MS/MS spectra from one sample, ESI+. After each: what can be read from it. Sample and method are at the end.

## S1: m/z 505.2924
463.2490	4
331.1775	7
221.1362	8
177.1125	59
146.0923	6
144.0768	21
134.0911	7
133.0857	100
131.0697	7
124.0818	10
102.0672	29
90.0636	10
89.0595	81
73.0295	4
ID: Small ions: 146.0923 C5H12N3O2+, 144.0768 C5H10N3O2+, 133.0857 C6H13O3+, 89.0595 C4H9O2+. Eluted at 3.9 min.

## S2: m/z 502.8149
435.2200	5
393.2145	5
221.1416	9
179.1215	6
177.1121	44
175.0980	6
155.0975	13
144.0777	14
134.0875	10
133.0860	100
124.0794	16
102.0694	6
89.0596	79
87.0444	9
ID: Small ions: 133.0860 C6H13O3+, 89.0596 C4H9O2+, 87.0444 C4H7O2+. Eluted at 4.0 min.

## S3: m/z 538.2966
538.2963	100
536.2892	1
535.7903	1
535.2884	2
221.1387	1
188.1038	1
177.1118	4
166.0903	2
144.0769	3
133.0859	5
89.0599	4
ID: Small ions: 144.0769 C5H10N3O2+, 133.0859 C6H13O3+, 89.0599 C4H9O2+. Eluted at 4.0 min.

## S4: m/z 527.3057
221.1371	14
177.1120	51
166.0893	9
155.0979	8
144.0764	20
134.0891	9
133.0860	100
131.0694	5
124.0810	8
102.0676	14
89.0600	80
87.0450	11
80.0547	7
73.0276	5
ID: Small ions: 144.0764 C5H10N3O2+, 133.0860 C6H13O3+, 89.0600 C4H9O2+. Eluted at 4.0 min.

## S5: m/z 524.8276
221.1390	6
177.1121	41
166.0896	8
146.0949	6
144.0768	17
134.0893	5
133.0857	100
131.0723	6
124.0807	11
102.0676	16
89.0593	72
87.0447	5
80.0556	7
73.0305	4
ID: Small ions: 144.0768 C5H10N3O2+, 133.0857 C6H13O3+, 89.0593 C4H9O2+, 87.0447 C4H7O2+. Eluted at 4.0 min.

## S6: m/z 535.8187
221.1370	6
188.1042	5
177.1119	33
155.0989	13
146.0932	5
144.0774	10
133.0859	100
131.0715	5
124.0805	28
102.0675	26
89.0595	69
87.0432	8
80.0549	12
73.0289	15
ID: Small ions: 133.0859 C6H13O3+, 89.0595 C4H9O2+, 73.0289 C3H5O2+. Eluted at 4.0 min.

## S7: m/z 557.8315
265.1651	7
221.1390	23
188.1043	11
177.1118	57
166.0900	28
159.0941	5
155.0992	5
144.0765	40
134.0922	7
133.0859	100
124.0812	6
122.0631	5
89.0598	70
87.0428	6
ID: Small ions: 144.0765 C5H10N3O2+, 133.0859 C6H13O3+, 89.0598 C4H9O2+. Eluted at 4.0 min.

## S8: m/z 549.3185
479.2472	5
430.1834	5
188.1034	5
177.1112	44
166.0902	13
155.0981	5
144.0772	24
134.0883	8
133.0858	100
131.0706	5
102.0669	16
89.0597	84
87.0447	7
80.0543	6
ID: Small ions: 133.0858 C6H13O3+, 131.0706 C6H11O3+, 89.0597 C4H9O2+, 87.0447 C4H7O2+. Eluted at 4.0 min.

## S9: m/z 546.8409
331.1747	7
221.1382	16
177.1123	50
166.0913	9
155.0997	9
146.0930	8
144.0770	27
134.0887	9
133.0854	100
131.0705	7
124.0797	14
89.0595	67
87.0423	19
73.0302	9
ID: Small ions: 131.0705 C6H11O3+, 89.0595 C4H9O2+. Eluted at 4.0 min.

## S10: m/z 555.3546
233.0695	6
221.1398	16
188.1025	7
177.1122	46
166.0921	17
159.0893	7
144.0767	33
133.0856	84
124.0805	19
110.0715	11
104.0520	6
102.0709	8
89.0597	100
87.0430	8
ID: Small ions: 144.0767 C5H10N3O2+, 89.0597 C4H9O2+. Eluted at 4.0 min.

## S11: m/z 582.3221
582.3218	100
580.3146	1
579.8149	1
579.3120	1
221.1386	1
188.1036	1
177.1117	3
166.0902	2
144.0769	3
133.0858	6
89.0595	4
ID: Small ions: 144.0769 C5H10N3O2+, 133.0858 C6H13O3+, 89.0595 C4H9O2+. Eluted at 4.0 min.

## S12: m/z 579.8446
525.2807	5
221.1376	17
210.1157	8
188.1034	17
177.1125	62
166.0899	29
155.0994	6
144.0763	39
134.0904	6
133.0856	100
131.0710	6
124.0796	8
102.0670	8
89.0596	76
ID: Small ions: 144.0763 C5H10N3O2+, 133.0856 C6H13O3+, 89.0596 C4H9O2+. Eluted at 4.0 min.

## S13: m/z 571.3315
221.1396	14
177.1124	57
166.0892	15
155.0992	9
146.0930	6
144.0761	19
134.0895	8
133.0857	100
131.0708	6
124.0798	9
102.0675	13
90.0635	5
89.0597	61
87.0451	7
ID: Small ions: 144.0761 C5H10N3O2+, 133.0857 C6H13O3+, 131.0708 C6H11O3+, 89.0597 C4H9O2+. Eluted at 4.1 min.

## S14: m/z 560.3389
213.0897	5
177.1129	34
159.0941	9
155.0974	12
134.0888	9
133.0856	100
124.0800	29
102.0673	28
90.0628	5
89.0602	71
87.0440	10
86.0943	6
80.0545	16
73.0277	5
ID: Small ions: 89.0602 C4H9O2+, 87.0440 C4H7O2+, 73.0277 C3H5O2+. Eluted at 4.1 min.

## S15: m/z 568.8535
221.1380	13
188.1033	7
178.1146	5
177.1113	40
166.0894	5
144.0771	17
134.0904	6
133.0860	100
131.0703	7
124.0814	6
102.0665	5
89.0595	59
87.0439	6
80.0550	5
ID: Small ions: 133.0860 C6H13O3+, 131.0703 C6H11O3+, 89.0595 C4H9O2+, 87.0439 C4H7O2+. Eluted at 4.1 min.

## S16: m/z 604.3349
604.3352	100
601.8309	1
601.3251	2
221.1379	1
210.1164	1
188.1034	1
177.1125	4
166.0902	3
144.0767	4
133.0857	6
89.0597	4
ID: Small ions: 144.0767 C5H10N3O2+, 133.0857 C6H13O3+, 89.0597 C4H9O2+. Eluted at 4.1 min.

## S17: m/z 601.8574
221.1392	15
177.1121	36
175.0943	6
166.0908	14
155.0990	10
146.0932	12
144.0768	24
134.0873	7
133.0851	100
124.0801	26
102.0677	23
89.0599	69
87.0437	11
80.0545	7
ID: Small ions: 144.0768 C5H10N3O2+, 89.0599 C4H9O2+, 87.0437 C4H7O2+. Eluted at 4.1 min.

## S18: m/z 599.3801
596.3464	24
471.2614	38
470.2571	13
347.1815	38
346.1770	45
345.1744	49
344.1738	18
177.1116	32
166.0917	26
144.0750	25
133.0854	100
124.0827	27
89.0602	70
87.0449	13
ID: Small ions: 89.0602 C4H9O2+. Eluted at 4.1 min.

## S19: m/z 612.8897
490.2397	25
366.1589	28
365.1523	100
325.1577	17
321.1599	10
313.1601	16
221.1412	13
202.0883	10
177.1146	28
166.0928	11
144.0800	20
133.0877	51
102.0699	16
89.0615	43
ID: Small ions: 144.0800 C10H10N+. Eluted at 4.1 min.

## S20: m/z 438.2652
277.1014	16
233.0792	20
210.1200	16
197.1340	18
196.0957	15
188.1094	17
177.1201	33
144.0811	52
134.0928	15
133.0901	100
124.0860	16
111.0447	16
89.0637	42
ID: Small ions: 144.0811 C10H10N+, 111.0447 C6H7O2+. Eluted at 4.2 min.

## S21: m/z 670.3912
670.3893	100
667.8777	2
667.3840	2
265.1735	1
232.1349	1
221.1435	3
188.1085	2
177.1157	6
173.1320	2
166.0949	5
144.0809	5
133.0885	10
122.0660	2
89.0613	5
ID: Small ions: 173.1320 C13H17+, 144.0809 C10H10N+. Eluted at 4.2 min.

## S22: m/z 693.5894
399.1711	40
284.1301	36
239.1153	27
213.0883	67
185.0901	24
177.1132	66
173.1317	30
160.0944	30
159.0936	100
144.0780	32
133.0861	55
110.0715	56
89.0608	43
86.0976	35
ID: Small ions: 173.1317 C13H17+, 133.0861 C6H13O3+. Eluted at 4.2 min.

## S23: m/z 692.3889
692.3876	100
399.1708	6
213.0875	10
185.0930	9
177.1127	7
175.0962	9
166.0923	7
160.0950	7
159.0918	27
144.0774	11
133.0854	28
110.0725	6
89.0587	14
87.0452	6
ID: Small ions: 159.0918 C10H11N2+. Eluted at 4.2 min.

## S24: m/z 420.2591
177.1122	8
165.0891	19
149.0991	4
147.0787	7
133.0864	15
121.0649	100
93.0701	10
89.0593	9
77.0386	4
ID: Likely OCCOCCOCCOCCOCCOCCOCCOc1ccccc1 (C20H34O8, [M+NH4]+). Likely class: Phenol ethers. Confidence 0.77. Eluted at 4.3 min.
Assigned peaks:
  177.1122 = C8H17O4+ from *CCOCCOCCOCCO
  133.0864 = C6H13O3+ from *CCOCCOCCO
  121.0649 = C8H9O+ from *CCOc1ccccc1
  93.0701 = C7H9+
  89.0593 = C4H9O2+ from *CCOCCO
  77.0386 = C6H5+ phenyl
Candidates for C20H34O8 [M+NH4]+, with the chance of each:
  OCCOCCOCCOCCOCCOCCOCCOc1ccccc1 (77%)
  none of these (23%)

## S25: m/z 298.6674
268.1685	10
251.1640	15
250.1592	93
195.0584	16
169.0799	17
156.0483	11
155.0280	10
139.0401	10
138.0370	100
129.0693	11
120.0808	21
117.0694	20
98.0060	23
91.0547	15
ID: Small ions: 91.0547 C7H7+. Eluted at 4.3 min.

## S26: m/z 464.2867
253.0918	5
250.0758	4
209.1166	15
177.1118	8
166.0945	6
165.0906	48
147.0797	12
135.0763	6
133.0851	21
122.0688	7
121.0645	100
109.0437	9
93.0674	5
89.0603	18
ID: Tentatively OCCOCCOCCOCCOCCOCCOCCOCCOc1ccccc1 (C22H38O9, [M+NH4]+). Likely class: Phenol ethers. Confidence 0.65. Eluted at 4.3 min.
Assigned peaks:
  253.0918 = C9H17O8+
  209.1166 = C12H17O3+
  177.1118 = C8H17O4+
  165.0906 = C10H13O2+
  147.0797 = C10H11O+
  133.0851 = C6H13O3+
  121.0645 = C8H9O+
  89.0603 = C4H9O2+
Candidates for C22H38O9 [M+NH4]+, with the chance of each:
  OCCOCCOCCOCCOCCOCCOCCOCCOc1ccccc1 (65%)
  none of these (35%)

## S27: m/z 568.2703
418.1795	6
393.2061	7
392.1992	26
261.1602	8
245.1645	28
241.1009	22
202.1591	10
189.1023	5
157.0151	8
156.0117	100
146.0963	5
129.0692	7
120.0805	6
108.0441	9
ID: C27H42N3O8S+; most likely C27H41N3O8S as [M+H]+. No structure assigned. Likely class: Benzene and substituted derivatives. Confidence 0.70. Eluted at 4.4 min.
Assigned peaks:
  418.1795 = C21H28N3O4S+
  392.1992 = C20H30N3O3S+
  261.1602 = C15H21N2O2+
  245.1645 = C15H21N2O+
  202.1591 = C14H20N+
  189.1023 = C11H13N2O+
  156.0117 = C6H6NO2S+
  146.0963 = C10H12N+
  129.0692 = C10H9+
  120.0805 = C8H10N+
  108.0441 = C6H6NO+

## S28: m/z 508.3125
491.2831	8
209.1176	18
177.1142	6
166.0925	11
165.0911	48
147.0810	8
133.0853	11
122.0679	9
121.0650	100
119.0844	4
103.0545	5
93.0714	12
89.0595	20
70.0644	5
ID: Likely OCCOCCOCCOCCOCCOCCOCCOCCOCCOc1ccccc1 (C24H42O10, [M+NH4]+). Likely class: Phenol ethers. Confidence 0.75. Eluted at 4.4 min.
Assigned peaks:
  491.2831 = C24H43O10+ (NH3 lost)
  209.1176 = C12H17O3+ from *CCOCCOCCOc1ccccc1
  165.0911 = C10H13O2+ from *CCOCCOc1ccccc1
  147.0810 = C10H11O+
  133.0853 = C6H13O3+ from *CCOCCOCCO
  121.0650 = C8H9O+ from *CCOc1ccccc1
  103.0545 = C8H7+
  89.0595 = C4H9O2+ from *CCOCCO
Candidates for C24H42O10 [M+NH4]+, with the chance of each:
  OCCOCCOCCOCCOCCOCCOCCOCCOCCOc1ccccc1 (75%)
  none of these (25%)

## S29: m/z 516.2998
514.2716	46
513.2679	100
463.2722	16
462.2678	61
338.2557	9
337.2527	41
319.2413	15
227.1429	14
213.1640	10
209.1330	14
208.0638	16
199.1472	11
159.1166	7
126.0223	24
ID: Ion formula C26H46NO7S+; adduct and structure open. Confidence 1.00. Eluted at 4.4 min.
Assigned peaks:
  462.2678 = C26H40NO4S+ (3 H2O lost)
  337.2527 = C24H33O+
  319.2413 = C24H31+
  227.1429 = C16H19O+
  213.1640 = C16H21+
  209.1330 = C16H17+
  208.0638 = C7H14NO4S+
  199.1472 = C15H19+
  159.1166 = C12H15+
  126.0223 = C2H8NO3S+

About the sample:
Source: Homo sapiens
MS platform: maXis
Preparation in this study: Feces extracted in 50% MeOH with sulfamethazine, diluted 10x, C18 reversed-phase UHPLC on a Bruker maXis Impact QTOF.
Material: feces
Treatment: with buffer
Clinical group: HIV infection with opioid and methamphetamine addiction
Extract: 50% methanol
Method: C18 RP-UHPLC, Bruker maXis Impact
Study: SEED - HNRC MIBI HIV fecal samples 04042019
Keywords: CMI, SEED, HIV, fecal, Human
